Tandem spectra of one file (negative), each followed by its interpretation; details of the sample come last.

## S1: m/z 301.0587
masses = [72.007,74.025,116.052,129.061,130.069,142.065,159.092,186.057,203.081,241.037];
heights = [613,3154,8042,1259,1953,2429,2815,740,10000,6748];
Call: Mass differences fit C2H4O2 to 241.037, H3PO4 to 203.081. Small ions: 74.025 C2H4NO2-. Often a marker: 74.025 (glycinate); isomers are possible. Candidate ion formulas, none certain: C10H13ClF3N2O3- (score 0.27, explains 89%). Retention 4.2 min.

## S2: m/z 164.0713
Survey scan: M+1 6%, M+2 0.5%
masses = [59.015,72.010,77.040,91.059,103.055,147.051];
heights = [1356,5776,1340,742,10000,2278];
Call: [M-H]- of C9H11NO2, probably Phenylalanine, NC(Cc1ccccc1)C(=O)O. Likely class: Carboxylic acids and derivatives. (p = 0.72). Retention 4.1 min.
Assigned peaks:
- m/z 103.055 C8H7- (CH3NO2 lost)
- m/z 77.040 C6H5- (C3H5NO2 lost)
- m/z 72.010 C2H2NO2- (C7H8 lost)
Candidates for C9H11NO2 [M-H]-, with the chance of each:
- Phenylalanine, NC(Cc1ccccc1)C(=O)O (72%)
- 2-amino-2-cyclohepta-1,4,6-trien-1-ylacetic acid, NC(C(=O)O)C1=CCC=CC=C1 (6%)
- C=C1C=CC=C1CC(N)C(=O)O (in silico) (3%)
- other (19%)

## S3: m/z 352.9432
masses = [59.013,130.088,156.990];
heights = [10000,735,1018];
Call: Likely salt cluster ion: C6H12O10PK2-. (p = 0.95). Retention 4.2 min.

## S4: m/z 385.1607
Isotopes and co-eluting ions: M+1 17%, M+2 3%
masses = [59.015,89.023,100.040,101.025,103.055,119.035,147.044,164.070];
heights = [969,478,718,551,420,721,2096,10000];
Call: Tentative composition C17H25N2O8-. (p = 0.59). Retention 4.1 min.
Assigned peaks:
- m/z 147.044 C9H7O2-
- m/z 119.035 C4H7O4-
- m/z 103.055 C8H7-
- m/z 101.025 C4H5O3-
- m/z 100.040 C4H6NO2-

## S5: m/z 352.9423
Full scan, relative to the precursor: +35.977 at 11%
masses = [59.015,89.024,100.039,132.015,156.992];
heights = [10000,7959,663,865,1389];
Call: Likely salt cluster ion: C6H12O10PK2-. This scan alone may not settle the call. (p = 0.93). Retention 4.1 min.

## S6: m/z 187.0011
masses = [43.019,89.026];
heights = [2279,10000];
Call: The ion is C8H4NaO4-. This ion alone may not settle the call. Much of the strong signal is not assigned to this ion. Retention 4.1 min.

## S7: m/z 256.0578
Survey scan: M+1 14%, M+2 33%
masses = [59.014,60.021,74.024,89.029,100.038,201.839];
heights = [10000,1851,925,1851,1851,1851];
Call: Tentative composition C8H15ClNO6-. Likely class: Organooxygen compounds. This scan alone may not settle the call. (p = 0.71). Retention 4.1 min.
Assigned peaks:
- m/z 74.024 C2H4NO2- (C6H11ClO4 lost)
- m/z 59.014 C2H3O2- (C6H12ClNO4 lost)

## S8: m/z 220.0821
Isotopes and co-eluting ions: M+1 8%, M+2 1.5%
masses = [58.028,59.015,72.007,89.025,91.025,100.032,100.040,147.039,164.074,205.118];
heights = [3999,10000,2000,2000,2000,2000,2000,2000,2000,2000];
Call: Ion C8H14NO6-, likely [M-H]- of C8H15NO6; structure open. Much of the strong signal is not assigned to this ion. Retention 4.1 min.

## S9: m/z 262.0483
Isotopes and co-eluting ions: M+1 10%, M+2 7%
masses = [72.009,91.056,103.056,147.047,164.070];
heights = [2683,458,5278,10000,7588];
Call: Small ions: 103.056 C8H7-, 72.009 C2H2NO2-. Candidate ion formulas, none certain: C8H12N3O5S- (score 0.22, explains 95%). Retention 4.1 min.

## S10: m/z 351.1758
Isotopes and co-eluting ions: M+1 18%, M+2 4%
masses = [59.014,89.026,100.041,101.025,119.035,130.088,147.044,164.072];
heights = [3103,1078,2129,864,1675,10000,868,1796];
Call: Tentative composition C14H27N2O8-. (p = 0.52). Retention 4.2 min.
Assigned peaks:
- m/z 164.072 C9H10NO2- (C5H17NO6 lost)
- m/z 147.044 C9H7O2-
- m/z 130.088 C6H12NO2-
- m/z 119.035 C4H7O4-
- m/z 101.025 C4H5O3-
- m/z 100.041 C4H6NO2-
- m/z 89.026 C3H5O3-
- m/z 59.014 C2H3O2-

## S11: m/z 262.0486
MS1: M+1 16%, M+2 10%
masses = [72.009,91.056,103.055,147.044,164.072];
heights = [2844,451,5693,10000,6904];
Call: Mass differences fit H3PO4 to 164.072. Small ions: 72.009 C2H2NO2-. Candidate ion formulas, none certain: C10H13ClNO5- (score 0.11, explains 100%). Retention 4.1 min.

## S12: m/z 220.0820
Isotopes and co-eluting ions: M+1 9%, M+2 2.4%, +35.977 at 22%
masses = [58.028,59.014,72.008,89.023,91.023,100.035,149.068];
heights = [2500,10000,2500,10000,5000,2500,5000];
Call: Ion C8H14NO6-, likely [M-H]- of C8H15NO6; structure open. Much of the strong signal is not assigned to this ion. Retention 4.1 min.

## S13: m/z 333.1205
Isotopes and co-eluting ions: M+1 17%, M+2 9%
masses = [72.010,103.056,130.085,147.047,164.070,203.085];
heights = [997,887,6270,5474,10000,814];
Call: Small ions: 103.056 C8H7-, 72.010 C2H2NO2-. Retention 4.2 min.

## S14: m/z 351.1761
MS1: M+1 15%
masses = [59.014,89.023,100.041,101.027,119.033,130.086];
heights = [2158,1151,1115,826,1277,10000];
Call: Tentative composition C14H27N2O8-. (p = 0.52). Retention 4.2 min.
Assigned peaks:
- m/z 130.086 C6H12NO2-
- m/z 100.041 C4H6NO2-
- m/z 89.023 C3H5O3-
- m/z 59.014 C2H3O2-

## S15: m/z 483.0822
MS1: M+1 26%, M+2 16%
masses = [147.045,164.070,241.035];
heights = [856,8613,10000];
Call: The ion at 241.035 would be the monomer if this is a proton-bound dimer. Candidate ion formulas, none certain: C18H19N4O10S- (score 0.15, explains 93%). Retention 4.1 min.

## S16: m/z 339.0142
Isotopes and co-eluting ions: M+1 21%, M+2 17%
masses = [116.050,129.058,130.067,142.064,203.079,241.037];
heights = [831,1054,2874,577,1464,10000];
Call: Mass differences fit H3PO4 to 241.037. Small ions: 130.067 C9H8N-, 116.050 C8H6N-. Candidate ion formulas, none certain: C9H13N2O8P2- (score 0.23, explains 84%). Retention 4.2 min.

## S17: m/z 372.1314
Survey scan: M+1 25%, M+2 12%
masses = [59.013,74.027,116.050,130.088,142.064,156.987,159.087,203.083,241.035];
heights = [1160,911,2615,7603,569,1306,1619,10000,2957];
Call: Small ions: 116.050 C8H6N-, 59.013 C2H3O2-. Retention 4.2 min.

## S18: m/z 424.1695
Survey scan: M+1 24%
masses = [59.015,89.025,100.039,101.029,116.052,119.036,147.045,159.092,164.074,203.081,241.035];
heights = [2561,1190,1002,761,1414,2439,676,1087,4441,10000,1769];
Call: Tentative composition C19H26N3O8-. (p = 0.67). Retention 4.1 min.
Assigned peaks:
- m/z 241.035 C10H9O7- (C9H17N3O lost)
- m/z 203.081 C11H11N2O2-
- m/z 159.092 C10H11N2-
- m/z 147.045 C9H7O2-
- m/z 119.036 C4H7O4-
- m/z 116.052 C8H6N-
- m/z 100.039 C4H6NO2-
- m/z 89.025 C3H5O3-

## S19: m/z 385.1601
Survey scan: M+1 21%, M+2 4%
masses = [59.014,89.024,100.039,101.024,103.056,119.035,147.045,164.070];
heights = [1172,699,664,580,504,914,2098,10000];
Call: Tentative composition C17H25N2O8-. (p = 0.59). Retention 4.2 min.
Assigned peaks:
- m/z 147.045 C9H7O2-
- m/z 119.035 C4H7O4-
- m/z 103.056 C8H7-
- m/z 101.024 C4H5O3-
- m/z 100.039 C4H6NO2-
- m/z 89.024 C3H5O3-
- m/z 59.014 C2H3O2-

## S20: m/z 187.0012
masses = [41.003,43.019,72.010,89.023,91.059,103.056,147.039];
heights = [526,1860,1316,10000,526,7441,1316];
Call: Tentative composition C8H4NaO4-. This ion alone may not settle the call. Much of the strong signal is not assigned to this ion. Retention 4.2 min.

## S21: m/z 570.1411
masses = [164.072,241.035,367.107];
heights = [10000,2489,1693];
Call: Candidate ion formulas, none certain: C17H33NO18P- (score 0.48, explains 96%). Retention 4.1 min.

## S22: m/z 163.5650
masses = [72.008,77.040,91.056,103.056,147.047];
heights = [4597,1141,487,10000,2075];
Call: Not annotated. The spectrum may be mixed. Retention 4.1 min.

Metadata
Species: Homo sapiens
Mass spectrometer: ABI Sciex 6600 TripleTOF
Sample: strain: PLC/PRF/5 (PLC) hepatocellular carcinoma cell line; genotype: wild type; material: Cultured cells; chromatography: HILIC; ACQUITY UPLC BEH Amide (100 x 2.1mm,1.7um)
Data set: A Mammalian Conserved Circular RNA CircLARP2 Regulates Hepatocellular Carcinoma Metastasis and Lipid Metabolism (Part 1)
